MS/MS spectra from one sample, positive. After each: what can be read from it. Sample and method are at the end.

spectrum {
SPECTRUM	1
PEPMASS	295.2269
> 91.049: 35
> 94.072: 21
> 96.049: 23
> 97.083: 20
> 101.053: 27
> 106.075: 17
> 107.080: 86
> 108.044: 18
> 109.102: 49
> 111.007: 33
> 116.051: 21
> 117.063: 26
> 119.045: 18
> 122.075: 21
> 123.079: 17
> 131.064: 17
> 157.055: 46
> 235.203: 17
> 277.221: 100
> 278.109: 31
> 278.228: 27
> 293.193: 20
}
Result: Precursor loses C2H4O2 to 235.203. Fragments with one fitting formula: 109.102 C8H13+. tR 846 s.

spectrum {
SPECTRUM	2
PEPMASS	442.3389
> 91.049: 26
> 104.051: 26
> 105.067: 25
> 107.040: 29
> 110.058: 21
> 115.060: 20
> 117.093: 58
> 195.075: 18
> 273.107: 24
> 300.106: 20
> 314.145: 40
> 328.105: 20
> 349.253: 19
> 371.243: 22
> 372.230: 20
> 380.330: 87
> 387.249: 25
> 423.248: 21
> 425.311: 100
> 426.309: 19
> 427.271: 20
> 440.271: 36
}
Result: No confident match or formula. tR 851 s.

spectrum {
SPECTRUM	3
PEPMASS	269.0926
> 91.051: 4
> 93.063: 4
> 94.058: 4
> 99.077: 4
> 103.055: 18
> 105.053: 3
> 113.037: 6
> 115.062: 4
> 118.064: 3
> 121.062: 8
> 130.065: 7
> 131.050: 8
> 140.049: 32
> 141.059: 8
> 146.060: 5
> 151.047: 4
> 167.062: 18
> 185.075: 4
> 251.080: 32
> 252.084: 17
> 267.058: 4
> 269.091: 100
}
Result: Ion formula probably C15H13N2O3+. tR 854 s.
Fragment ions: 269.091 C15H13N2O3+ precursor; 251.080 C15H11N2O2+; 146.060 C9H8NO+; 140.049 C10H6N+; 130.065 C9H8N+; 118.064 C8H8N+; 113.037 C9H5+; 103.055 C8H7+

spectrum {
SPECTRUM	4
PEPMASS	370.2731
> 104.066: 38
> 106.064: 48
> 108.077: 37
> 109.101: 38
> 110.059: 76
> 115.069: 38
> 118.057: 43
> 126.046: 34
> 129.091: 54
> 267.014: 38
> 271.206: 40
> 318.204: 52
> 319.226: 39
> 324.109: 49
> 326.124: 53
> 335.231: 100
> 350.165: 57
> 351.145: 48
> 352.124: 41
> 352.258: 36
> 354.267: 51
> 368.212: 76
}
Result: Ion formula probably C24H36NO2+. This scan alone may not settle the call. Much of the strong signal is not assigned to this ion. tR 858 s.

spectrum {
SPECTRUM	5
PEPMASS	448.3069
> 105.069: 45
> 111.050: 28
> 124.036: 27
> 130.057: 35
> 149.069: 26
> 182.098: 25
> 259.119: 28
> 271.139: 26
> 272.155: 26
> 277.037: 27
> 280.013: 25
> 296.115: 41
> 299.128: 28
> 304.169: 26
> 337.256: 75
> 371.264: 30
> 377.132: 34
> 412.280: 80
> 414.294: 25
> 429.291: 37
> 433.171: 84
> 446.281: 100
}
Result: Ion formula probably C26H42NO5+. tR 861 s.

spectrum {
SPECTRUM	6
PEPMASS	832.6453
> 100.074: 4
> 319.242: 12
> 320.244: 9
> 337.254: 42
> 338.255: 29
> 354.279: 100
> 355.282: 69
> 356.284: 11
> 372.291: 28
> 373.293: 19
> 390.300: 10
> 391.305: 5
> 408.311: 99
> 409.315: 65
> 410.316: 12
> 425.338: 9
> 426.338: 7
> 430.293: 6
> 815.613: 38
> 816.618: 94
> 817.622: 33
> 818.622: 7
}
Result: Ion formula probably C48H86N3O8+. This ion alone may not settle the call. tR 865 s.
Fragment ions: 815.613 C48H83N2O8+; 430.293 C26H40NO4+; 426.338 C28H44NO2+; 409.315 C21H45O7+; 408.311 C24H42NO4+; 391.305 C21H43O6+; 390.300 C24H40NO3+; 373.293 C21H41O5+; 372.291 C24H38NO2+; 355.282 C21H39O4+; 354.279 C24H36NO+; 338.255 C22H32N3+; 337.254 C24H33O+; 319.242 C24H31+; 100.074 C5H10NO+

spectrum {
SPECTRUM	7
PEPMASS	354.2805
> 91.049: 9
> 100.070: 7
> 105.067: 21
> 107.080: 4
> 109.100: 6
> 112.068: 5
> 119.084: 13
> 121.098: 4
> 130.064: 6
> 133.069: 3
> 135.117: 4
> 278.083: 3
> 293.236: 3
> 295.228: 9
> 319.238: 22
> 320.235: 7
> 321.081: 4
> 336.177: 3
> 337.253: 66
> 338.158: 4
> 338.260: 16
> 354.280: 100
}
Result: Ion formula probably C24H36NO+. tR 867 s.
Fragment ions: 354.280 C24H36NO+ precursor; 337.253 C24H33O+; 320.235 C23H30N+; 319.238 C24H31+; 135.117 C10H15+; 130.064 C9H8N+; 109.100 C8H13+

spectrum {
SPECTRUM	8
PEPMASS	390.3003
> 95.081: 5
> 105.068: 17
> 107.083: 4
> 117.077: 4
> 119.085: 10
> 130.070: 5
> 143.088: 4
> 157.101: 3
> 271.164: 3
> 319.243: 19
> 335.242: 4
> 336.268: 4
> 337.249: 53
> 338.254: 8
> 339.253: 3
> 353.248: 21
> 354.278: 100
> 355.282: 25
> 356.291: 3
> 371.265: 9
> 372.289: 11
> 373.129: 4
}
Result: Ion formula C24H40NO3+; adduct and structure open. Likely class: Steroids and steroid derivatives. This scan alone may not settle the call. tR 868 s.
Chance of each structure: CC(CCC(N)=O)C1CCC2C3C(O)CC4CC(O)CCC4(C)C3CC(O)C12C as [M+H-H2O]+, p=0.30; CC(CCC(N)=O)C1CCC2C3C(=O)CC4CC(O)CCC4(C)C3CCC12C as [M+H]+, p=0.16; other, p=0.54
Fragment ions: 372.289 C24H38NO2+; 354.278 C24H36NO+; 337.249 C24H33O+; 319.243 C24H31+; 119.085 C9H11+; 105.068 C8H9+

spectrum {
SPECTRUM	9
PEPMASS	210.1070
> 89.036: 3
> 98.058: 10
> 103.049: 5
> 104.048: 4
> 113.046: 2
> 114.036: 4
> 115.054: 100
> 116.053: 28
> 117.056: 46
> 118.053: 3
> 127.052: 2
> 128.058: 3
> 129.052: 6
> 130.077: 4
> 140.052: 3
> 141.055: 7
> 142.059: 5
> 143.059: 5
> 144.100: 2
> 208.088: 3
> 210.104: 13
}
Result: Formula candidates: C10H16N3S+, score 0.49. tR 869 s.

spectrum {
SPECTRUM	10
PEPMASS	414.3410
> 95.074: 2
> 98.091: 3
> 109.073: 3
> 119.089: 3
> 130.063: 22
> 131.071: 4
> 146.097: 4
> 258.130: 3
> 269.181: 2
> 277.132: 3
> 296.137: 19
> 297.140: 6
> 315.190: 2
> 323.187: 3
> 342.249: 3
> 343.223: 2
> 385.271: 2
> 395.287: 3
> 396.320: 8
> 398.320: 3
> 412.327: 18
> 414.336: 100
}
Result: Fragments with one fitting formula: 146.097 C10H12N+. tR 876 s.

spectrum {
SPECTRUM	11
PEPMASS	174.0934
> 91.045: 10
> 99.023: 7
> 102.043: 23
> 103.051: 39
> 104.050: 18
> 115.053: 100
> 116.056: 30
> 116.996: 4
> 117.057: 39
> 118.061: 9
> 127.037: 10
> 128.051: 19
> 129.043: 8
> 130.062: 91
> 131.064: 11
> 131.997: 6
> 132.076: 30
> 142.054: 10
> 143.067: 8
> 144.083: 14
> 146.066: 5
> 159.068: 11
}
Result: C11H12NO+; most likely C11H11NO as [M+H]+. No structure assigned. Much of the strong signal is not assigned to this ion. tR 887 s.

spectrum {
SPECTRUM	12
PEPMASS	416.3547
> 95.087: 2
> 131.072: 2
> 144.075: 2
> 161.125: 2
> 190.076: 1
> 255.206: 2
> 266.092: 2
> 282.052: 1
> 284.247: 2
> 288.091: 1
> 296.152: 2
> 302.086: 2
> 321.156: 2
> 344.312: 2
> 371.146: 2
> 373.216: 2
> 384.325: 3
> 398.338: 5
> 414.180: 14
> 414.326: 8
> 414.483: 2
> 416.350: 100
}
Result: Ion formula probably C27H46NO2+. tR 888 s.

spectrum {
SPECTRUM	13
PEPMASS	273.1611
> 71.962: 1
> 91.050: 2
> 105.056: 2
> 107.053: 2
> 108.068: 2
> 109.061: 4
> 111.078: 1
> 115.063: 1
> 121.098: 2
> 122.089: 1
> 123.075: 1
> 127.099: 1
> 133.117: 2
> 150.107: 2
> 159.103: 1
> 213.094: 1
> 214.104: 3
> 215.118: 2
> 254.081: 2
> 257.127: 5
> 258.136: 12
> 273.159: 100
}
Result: Ion formula probably C16H21N2O2+. tR 891 s.
Fragment ions: 273.159 C16H21N2O2+ precursor; 257.127 C15H17N2O2+; 215.118 C13H15N2O+; 121.098 C4H13N2O2+; 91.050 C2H7N2O2+

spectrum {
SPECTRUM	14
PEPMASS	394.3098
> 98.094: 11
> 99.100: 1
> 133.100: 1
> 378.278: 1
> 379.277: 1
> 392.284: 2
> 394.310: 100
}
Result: Ion formula C27H40NO+; adduct and structure open. tR 893 s.

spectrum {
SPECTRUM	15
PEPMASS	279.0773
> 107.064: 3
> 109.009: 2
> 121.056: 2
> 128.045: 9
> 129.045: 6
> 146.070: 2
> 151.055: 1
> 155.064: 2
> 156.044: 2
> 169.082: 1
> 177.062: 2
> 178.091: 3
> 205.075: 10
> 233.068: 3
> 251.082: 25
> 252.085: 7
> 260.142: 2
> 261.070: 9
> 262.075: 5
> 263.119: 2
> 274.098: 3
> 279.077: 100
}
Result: C16H11N2O3+; most likely C16H10N2O3 as [M+H]+. No structure assigned. tR 894 s.
Fragment ions: 279.077 C16H11N2O3+ precursor; 251.082 C15H11N2O2+; 233.068 C15H9N2O+; 205.075 C14H9N2+; 156.044 C10H6NO+; 129.045 C8H5N2+

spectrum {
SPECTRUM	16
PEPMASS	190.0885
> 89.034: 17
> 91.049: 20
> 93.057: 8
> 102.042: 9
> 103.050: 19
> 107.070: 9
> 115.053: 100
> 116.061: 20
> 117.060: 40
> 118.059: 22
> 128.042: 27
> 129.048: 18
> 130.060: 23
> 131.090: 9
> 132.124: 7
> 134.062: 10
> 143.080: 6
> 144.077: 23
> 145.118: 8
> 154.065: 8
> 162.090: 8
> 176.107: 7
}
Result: Ion formula probably C11H12NO2+. Much of the strong signal is not assigned to this ion. tR 894 s.

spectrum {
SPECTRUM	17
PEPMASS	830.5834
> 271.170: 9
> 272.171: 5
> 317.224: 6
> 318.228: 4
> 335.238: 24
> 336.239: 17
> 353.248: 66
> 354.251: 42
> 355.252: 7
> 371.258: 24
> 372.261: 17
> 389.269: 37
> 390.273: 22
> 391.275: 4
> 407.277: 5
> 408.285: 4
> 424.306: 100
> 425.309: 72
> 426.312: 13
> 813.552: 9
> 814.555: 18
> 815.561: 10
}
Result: Ion formula probably C48H80NO10+. This ion alone may not settle the call. tR 901 s.
Fragment ions: 813.552 C48H77O10+; 425.309 C21H45O8+; 424.306 C24H42NO5+; 407.277 C24H39O5+; 371.258 C24H35O3+; 353.248 C24H33O2+; 335.238 C17H35O6+; 318.228 C16H32NO5+; 317.224 C24H29+; 271.170 C18H23O2+

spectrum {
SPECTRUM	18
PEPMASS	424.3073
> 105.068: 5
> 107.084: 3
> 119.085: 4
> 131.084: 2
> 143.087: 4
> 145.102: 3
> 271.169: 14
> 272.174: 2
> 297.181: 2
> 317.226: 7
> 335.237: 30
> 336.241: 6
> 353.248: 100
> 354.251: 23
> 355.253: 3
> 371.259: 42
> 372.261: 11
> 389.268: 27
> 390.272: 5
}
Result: [M+NH4]+ of C24H38O5; probably 7-Ketodeoxycholic acid, CC(CCC(=O)O)C1CCC2C3C(=O)CC4CC(O)CCC4(C)C3CC(O)C12C or a near isomer. tR 903 s.
Chance of each structure for C24H38O5 [M+NH4]+: 7-Ketodeoxycholic acid, CC(CCC(=O)O)C1CCC2C3C(=O)CC4CC(O)CCC4(C)C3CC(O)C12C, p=0.47; other, p=0.53
Fragment ions: 389.268 C24H37O4+; 371.259 C24H35O3+; 353.248 C24H33O2+; 335.237 C24H31O+; 119.085 C9H11+; 105.068 C8H9+

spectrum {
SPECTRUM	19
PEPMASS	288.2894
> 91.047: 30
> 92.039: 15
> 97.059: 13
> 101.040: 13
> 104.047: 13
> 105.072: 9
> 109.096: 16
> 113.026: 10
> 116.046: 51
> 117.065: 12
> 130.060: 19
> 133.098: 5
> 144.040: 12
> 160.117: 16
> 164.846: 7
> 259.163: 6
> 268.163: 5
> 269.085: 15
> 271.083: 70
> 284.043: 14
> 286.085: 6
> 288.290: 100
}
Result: Ion formula probably C17H38NO2+. This scan alone may not settle the call. Much of the strong signal is not assigned to this ion. tR 917 s.

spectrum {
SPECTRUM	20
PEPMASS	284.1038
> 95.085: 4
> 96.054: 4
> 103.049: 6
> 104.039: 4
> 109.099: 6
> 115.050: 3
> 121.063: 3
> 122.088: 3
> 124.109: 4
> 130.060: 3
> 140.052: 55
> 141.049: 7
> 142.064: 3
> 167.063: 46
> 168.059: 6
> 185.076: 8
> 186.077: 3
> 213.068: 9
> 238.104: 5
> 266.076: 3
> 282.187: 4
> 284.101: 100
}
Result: Ion formula probably C15H14N3O3+. Much of the strong signal is not assigned to this ion. tR 921 s.

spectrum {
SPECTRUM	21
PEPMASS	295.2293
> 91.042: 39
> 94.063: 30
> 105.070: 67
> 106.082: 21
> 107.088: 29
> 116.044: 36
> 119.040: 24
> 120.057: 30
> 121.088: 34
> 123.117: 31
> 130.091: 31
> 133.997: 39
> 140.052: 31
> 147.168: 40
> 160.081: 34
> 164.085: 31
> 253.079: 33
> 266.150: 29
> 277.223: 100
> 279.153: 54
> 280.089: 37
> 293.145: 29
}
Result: Not annotated. tR 934 s.

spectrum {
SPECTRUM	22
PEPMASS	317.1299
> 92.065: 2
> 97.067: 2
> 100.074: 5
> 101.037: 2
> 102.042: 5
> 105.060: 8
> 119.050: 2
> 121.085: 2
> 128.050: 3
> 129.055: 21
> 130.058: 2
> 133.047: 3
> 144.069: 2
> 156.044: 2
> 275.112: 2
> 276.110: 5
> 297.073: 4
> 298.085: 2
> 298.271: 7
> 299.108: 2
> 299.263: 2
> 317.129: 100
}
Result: Fragments with one fitting formula: 128.050 C9H6N+, 121.085 C5H13O3+. tR 940 s.

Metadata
Organism: Bacteria (unidentified marine isolate)
Mass spectrometer: micrOTOF-Q II
Medium: A1 liquid medium
Method: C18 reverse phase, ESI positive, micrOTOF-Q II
Extract: ethyl acetate
Insecticidal activity class: C
Material: bacterial culture extract
Study: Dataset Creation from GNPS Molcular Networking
